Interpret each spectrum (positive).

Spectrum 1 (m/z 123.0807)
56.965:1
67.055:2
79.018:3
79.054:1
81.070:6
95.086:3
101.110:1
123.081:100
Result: Likely formula C8H10O ([M+H]+, ion C8H11O+). RT 5.1 min.
Chance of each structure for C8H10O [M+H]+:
2-Phenylethanol, OCCc1ccccc1, p=0.05
2-Methylbenzyl alcohol, Cc1ccccc1CO, p=0.04
2,6-Xylenol, Cc1cccc(C)c1O, p=0.04
1-Phenylethanol, CC(O)c1ccccc1, p=0.03
not listed, p=0.84
Annotated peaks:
m/z 123.081 precursor
m/z 95.086 C7H11+ (loss of CO)
m/z 81.070 C6H9+ (loss of C2H2O)
m/z 79.054 C6H7+ (loss of C2H4O)
m/z 79.018 C5H3O+ (loss of C3H8)
m/z 67.055 C5H7+ (loss of C3H4O)

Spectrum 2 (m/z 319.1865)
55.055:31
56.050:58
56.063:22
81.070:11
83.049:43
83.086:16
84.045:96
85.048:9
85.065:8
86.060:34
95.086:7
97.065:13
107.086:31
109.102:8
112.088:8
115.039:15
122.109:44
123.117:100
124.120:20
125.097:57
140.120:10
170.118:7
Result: Likely formula C14H23NO6 ([M+NH4]+, ion C14H27N2O6+). Another ion of the same compound would help confirm this. RT 5.1 min.
Annotated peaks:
m/z 170.118 C9H16NO2+ (loss of C5H11NO4)
m/z 125.097 C8H13O+ (loss of C6H14N2O5)
m/z 123.117 C9H15+ (loss of C5H12N2O6)
m/z 115.039 C5H7O3+
m/z 109.102 C8H13+
m/z 107.086 C8H11+
m/z 97.065 C6H9O+
m/z 95.086 C7H11+
m/z 86.060 C4H8NO+
m/z 85.065 C5H9O+
m/z 84.045 C4H6NO+
m/z 83.086 C6H11+
m/z 83.049 C5H7O+
m/z 81.070 C6H9+
m/z 56.050 C3H6N+
m/z 55.055 C4H7+

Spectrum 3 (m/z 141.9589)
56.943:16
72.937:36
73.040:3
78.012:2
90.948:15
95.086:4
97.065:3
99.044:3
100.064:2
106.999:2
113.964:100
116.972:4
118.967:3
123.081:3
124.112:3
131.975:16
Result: Likely inorganic or metal-containing ion. RT 5.4 min.

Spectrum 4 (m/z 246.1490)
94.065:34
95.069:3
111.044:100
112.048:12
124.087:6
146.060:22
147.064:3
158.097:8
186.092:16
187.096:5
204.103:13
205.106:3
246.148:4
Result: Likely formula C15H19NO2 ([M+H]+, ion C15H20NO2+). RT 5.0 min.
Annotated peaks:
m/z 246.148 precursor
m/z 204.103 C12H14NO2+ (loss of C3H6)
m/z 186.092 C12H12NO+ (loss of C3H8O)
m/z 158.097 C11H12N+ (loss of C4H8O2)
m/z 146.060 C9H8NO+ (loss of C6H12O)
m/z 111.044 C6H7O2+ (loss of C9H13N)
m/z 94.065 C6H8N+ (loss of C9H12O2)

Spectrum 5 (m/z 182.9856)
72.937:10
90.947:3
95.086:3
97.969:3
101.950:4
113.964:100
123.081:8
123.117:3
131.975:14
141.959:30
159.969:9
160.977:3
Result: Likely inorganic or metal-containing ion. RT 5.0 min.

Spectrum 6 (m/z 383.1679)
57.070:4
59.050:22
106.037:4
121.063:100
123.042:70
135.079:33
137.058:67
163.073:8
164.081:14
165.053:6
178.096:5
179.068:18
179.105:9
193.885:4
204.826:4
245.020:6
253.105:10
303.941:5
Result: Likely formula C17H28O8 ([M+Na]+, ion C17H28NaO8+). A better scan would help confirm this. RT 5.1 min.
Annotated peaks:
m/z 253.105 C11H18NaO5+ (loss of C6H10O3)
m/z 179.105 C9H16NaO2+
m/z 179.068 C8H12NaO3+
m/z 165.053 C7H10NaO3+
m/z 163.073 C8H12NaO2+
m/z 137.058 C6H10NaO2+
m/z 135.079 C7H12NaO+
m/z 123.042 C5H8NaO2+
m/z 121.063 C6H10NaO+
m/z 59.050 C3H7O+
m/z 57.070 C4H9+

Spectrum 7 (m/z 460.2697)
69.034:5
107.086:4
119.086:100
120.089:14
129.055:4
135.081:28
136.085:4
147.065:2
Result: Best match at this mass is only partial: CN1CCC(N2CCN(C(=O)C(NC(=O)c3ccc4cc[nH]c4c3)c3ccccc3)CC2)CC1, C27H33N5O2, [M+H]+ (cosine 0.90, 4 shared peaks). Formula: undetermined. By mass alone: 135.081 C9H11O+, 119.086 C9H11+. RT 5.1 min.

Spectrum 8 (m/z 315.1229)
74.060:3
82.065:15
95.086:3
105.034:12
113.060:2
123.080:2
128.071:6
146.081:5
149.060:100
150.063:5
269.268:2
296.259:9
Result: [M+H]+ of C18H18O5, probably Diethylene glycol dibenzoate, O=C(OCCOCCOC(=O)c1ccccc1)c1ccccc1. RT 5.0 min.
Chance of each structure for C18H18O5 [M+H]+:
Diethylene glycol dibenzoate, O=C(OCCOCCOC(=O)c1ccccc1)c1ccccc1, p=0.81
not listed, p=0.19
Annotated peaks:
m/z 149.060 C9H9O2+ (piece *CCOC(=O)c1ccccc1)
m/z 105.034 C7H5O+ benzoyl

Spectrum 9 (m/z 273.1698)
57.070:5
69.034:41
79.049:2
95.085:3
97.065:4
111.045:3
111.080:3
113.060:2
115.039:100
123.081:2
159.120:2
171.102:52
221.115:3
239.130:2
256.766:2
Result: Tentatively dibutyl oxolane-2,5-dicarboxylate, CCCCOC(=O)C1CCC(C(=O)OCCCC)O1 (C14H24O5, [M+H]+). RT 5.3 min.
Chance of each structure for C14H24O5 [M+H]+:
dibutyl oxolane-2,5-dicarboxylate, CCCCOC(=O)C1CCC(C(=O)OCCCC)O1, p=0.54
bis(2-methylpropyl) oxolane-2,5-dicarboxylate, CC(C)COC(=O)C1CCC(C(=O)OCC(C)C)O1, p=0.06
not listed, p=0.40
Annotated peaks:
m/z 171.102 C9H15O3+ (loss of C5H10O2)
m/z 115.039 C5H7O3+ (loss of C9H18O2)
m/z 69.034 C4H5O+
m/z 57.070 C4H9+

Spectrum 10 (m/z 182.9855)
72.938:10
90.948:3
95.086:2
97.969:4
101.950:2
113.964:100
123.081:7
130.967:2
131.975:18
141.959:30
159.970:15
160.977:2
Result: Likely inorganic or metal-containing ion. RT 5.4 min.

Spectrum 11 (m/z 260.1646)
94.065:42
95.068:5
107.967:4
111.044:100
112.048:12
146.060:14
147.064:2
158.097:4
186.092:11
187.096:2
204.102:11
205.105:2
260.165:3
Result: Likely formula C16H21NO2 ([M+H]+, ion C16H22NO2+). Likely class: Benzene and substituted derivatives. RT 5.5 min.
Annotated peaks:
m/z 260.165 precursor
m/z 204.102 C12H14NO2+ (loss of C4H8)
m/z 186.092 C12H12NO+ (loss of C4H10O)
m/z 146.060 C9H8NO+ (loss of C7H14O)
m/z 111.044 C6H7O2+ (loss of C10H15N)
m/z 94.065 C6H8N+ (loss of C10H14O2)

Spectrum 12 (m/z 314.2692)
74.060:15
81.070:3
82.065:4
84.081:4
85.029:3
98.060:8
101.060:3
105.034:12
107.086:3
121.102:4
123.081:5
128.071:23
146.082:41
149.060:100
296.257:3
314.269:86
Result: The ion is C18H36NO3+. RT 5.0 min.

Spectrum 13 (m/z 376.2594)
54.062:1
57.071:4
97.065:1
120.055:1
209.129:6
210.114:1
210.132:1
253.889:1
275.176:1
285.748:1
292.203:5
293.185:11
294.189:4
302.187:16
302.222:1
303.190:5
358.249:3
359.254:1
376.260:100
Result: Tentatively CC(C)(C)C(=O)Nc1cc(NC(=O)C(C)(C)C)cc(NC(=O)C(C)(C)C)c1 (C21H33N3O3, [M+H]+). Likely class: Benzene and substituted derivatives. A better scan would help confirm this. RT 4.9 min.
Chance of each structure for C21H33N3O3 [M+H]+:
CC(C)(C)C(=O)Nc1cc(NC(=O)C(C)(C)C)cc(NC(=O)C(C)(C)C)c1, p=0.58
N-[3,5-bis(2-methylbutanoylamino)phenyl]-2-methylbutanamide, CCC(C)C(=O)Nc1cc(NC(=O)C(C)CC)cc(NC(=O)C(C)CC)c1, p=0.04
CC(C)(C)C(=O)Nc1ccc(NC(=O)C(C)(C)C)c(NC(=O)C(C)(C)C)c1, p=0.03
not listed, p=0.35
Annotated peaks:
m/z 376.260 precursor
m/z 358.249 C21H32N3O2+ (loss of H2O)
m/z 302.187 C17H24N3O2+ (loss of C4H10O)
m/z 292.203 C16H26N3O2+ (loss of C5H8O)
m/z 275.176 C16H23N2O2+ (loss of C5H11NO)
m/z 209.129 C11H17N2O2+ (loss of C10H17NO)
m/z 120.055 C6H6N3+
m/z 97.065 C6H9O+
m/z 57.071 C4H9+

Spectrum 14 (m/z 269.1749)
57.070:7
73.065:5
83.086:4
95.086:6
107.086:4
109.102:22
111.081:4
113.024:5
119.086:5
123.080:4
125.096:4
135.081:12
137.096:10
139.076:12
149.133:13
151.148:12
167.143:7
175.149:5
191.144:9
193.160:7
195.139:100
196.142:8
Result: Likely formula C15H24O4 ([M+H]+, ion C15H25O4+). RT 5.2 min.
Annotated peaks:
m/z 195.139 C12H19O2+ (loss of C3H6O2)
m/z 193.160 C13H21O+ (loss of C2H4O3)
m/z 191.144 C13H19O+ (loss of C2H6O3)
m/z 175.149 C13H19+ (loss of C2H6O4)
m/z 167.143 C11H19O+ (loss of C4H6O3)
m/z 151.148 C11H19+ (loss of C4H6O4)
m/z 149.133 C11H17+ (loss of C4H8O4)
m/z 139.076 C8H11O2+ (loss of C7H14O2)
m/z 137.096 C9H13O+ (loss of C6H12O3)
m/z 135.081 C9H11O+ (loss of C6H14O3)
m/z 125.096 C8H13O+ (loss of C7H12O3)
m/z 123.080 C8H11O+ (loss of C7H14O3)
m/z 119.086 C9H11+ (loss of C6H14O4)
m/z 113.024 C5H5O3+ (loss of C10H20O)
m/z 111.081 C7H11O+ (loss of C8H14O3)
m/z 109.102 C8H13+ (loss of C7H12O4)
m/z 95.086 C7H11+ (loss of C8H14O4)
m/z 73.065 C4H9O+ (loss of C11H16O3)
m/z 57.070 C4H9+

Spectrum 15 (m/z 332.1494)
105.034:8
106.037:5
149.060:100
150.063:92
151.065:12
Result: The ion is C18H22NO5+. Much of the strong signal is not assigned to this ion. RT 5.3 min.

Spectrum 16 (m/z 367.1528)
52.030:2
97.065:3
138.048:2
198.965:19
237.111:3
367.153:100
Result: Best ion formula, uncertain: C20H24NaO5+. Another ion of the same compound would help confirm this. RT 5.6 min.

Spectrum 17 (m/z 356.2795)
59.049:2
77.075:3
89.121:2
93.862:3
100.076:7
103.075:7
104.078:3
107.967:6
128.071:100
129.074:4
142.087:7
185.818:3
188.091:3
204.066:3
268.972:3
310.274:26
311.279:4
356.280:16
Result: [M+H]+ of C20H37NO4; probably 1-(3-dodecoxy-3-oxopropyl)pyrrolidine-2-carboxylic acid, CCCCCCCCCCCCOC(=O)CCN1CCCC1C(=O)O or a near isomer. Likely class: Carboxylic acids and derivatives. RT 5.3 min.
Chance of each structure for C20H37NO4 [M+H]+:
1-(3-dodecoxy-3-oxopropyl)pyrrolidine-2-carboxylic acid, CCCCCCCCCCCCOC(=O)CCN1CCCC1C(=O)O, p=0.71
not listed, p=0.29
Annotated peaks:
m/z 356.280 precursor
m/z 310.274 C19H36NO2+ (loss of CH2O2)
m/z 142.087 C7H12NO2+
m/z 128.071 C6H10NO2+
m/z 103.075 C5H11O2+
m/z 100.076 C5H10NO+

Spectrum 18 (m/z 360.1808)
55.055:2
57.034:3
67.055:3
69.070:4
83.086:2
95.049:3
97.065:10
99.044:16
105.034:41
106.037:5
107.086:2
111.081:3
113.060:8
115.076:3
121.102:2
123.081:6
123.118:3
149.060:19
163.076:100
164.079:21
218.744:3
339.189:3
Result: [M+NH4]+ of C20H22O5; probably Di(propylene glycol) dibenzoate, CC(COCC(C)OC(=O)c1ccccc1)OC(=O)c1ccccc1 or a near isomer. Likely class: Benzene and substituted derivatives. RT 5.3 min.
Chance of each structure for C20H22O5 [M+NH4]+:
Di(propylene glycol) dibenzoate, CC(COCC(C)OC(=O)c1ccccc1)OC(=O)c1ccccc1, p=0.30
2-(2-benzoyloxypropoxy)propyl benzoate, CC(COC(=O)c1ccccc1)OCC(C)OC(=O)c1ccccc1, p=0.11
2-(1-benzoyloxypropan-2-yloxy)propyl benzoate, CC(COC(=O)c1ccccc1)OC(C)COC(=O)c1ccccc1, p=0.04
3-(3-benzoyloxypropoxy)propyl benzoate, O=C(OCCCOCCCOC(=O)c1ccccc1)c1ccccc1, p=0.04
not listed, p=0.51
Annotated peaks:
m/z 163.076 C10H11O2+ (loss of C10H15NO3)
m/z 149.060 C9H9O2+
m/z 123.081 C8H11O+
m/z 113.060 C6H9O2+
m/z 105.034 C7H5O+
m/z 99.044 C5H7O2+
m/z 97.065 C6H9O+

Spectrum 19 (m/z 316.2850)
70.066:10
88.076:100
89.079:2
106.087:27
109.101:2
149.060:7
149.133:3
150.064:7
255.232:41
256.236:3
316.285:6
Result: [M+H]+ of C18H37NO3; probably N,N-bis(2-hydroxyethyl)tetradecanamide, CCCCCCCCCCCCCC(=O)N(CCO)CCO or a near isomer. Likely class: Fatty Acyls. RT 5.2 min.
Chance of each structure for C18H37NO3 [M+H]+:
N,N-bis(2-hydroxyethyl)tetradecanamide, CCCCCCCCCCCCCC(=O)N(CCO)CCO, p=0.71
not listed, p=0.29
Annotated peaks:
m/z 316.285 precursor
m/z 255.232 C16H31O2+ (loss of C2H7NO)
m/z 106.087 C4H12NO2+
m/z 88.076 C4H10NO+
m/z 70.066 C4H8N+

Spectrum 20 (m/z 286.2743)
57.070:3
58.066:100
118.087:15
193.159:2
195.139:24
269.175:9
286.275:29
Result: Likely formula C17H35NO2 ([M+H]+, ion C17H36NO2+). RT 5.2 min.
Annotated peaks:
m/z 286.275 precursor
m/z 118.087 C5H12NO2+ (loss of C12H24)
m/z 58.066 C3H8N+

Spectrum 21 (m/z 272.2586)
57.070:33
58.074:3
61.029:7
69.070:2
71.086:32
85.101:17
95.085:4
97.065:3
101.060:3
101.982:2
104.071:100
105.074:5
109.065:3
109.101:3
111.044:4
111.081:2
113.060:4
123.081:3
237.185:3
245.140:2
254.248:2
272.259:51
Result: [M+H]+ of C16H33NO2; probably 2-(Dodecyldimethylammonio)acetate, CCCCCCCCCCCC[N+](C)(C)CC(=O)[O-] or a near isomer. Likely class: Carboxylic acids and derivatives. RT 5.1 min.
Chance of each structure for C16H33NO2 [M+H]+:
2-(Dodecyldimethylammonio)acetate, CCCCCCCCCCCC[N+](C)(C)CC(=O)[O-], p=0.77
not listed, p=0.23
Annotated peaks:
m/z 272.259 precursor
m/z 113.060 C6H9O2+ (loss of C10H25N)
m/z 104.071 C4H10NO2+ (loss of C12H24)
m/z 85.101 C6H13+ (loss of C10H21NO2)
m/z 71.086 C5H11+
m/z 61.029 C2H5O2+
m/z 57.070 C4H9+

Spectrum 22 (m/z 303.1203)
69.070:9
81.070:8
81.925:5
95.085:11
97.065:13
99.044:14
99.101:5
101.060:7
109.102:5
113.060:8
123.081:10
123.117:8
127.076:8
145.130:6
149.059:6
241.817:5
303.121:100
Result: Best ion formula, uncertain: C15H20NaO5+. RT 4.9 min.
Chance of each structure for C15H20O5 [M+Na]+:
diethyl 2-[(4-methoxyphenyl)methyl]propanedioate, CCOC(=O)C(Cc1ccc(OC)cc1)C(=O)OCC, p=0.14
butyl (E)-3-(4-hydroxy-3,5-dimethoxyphenyl)prop-2-enoate, CCCCOC(=O)C=Cc1cc(OC)c(O)c(OC)c1, p=0.06
diethyl 2-[(3-methoxyphenyl)methyl]propanedioate, CCOC(=O)C(Cc1cccc(OC)c1)C(=O)OCC, p=0.03
not listed, p=0.77
Annotated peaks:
m/z 303.121 precursor
m/z 149.059 C9H9O2+ (loss of C6H11NaO3)
m/z 127.076 C7H11O2+ (loss of C8H9NaO3)
m/z 123.117 C9H15+ (loss of C6H5NaO5)
m/z 123.081 C8H11O+ (loss of C7H9NaO4)
m/z 113.060 C6H9O2+ (loss of C9H11NaO3)
m/z 109.102 C8H13+ (loss of C7H7NaO5)
m/z 101.060 C5H9O2+
m/z 99.044 C5H7O2+
m/z 97.065 C6H9O+
m/z 95.085 C7H11+
m/z 81.070 C6H9+
m/z 69.070 C5H9+

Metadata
Species: Homo sapiens
MS platform: Q Exactive
Preparation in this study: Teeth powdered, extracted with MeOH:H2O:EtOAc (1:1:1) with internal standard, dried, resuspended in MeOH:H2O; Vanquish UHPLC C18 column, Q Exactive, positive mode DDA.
Treatment: no bleaching (control)
Material: tooth crown (enamel and dentin)
Method: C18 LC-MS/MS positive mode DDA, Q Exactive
Dataset: phase 3 300 human teeth samples
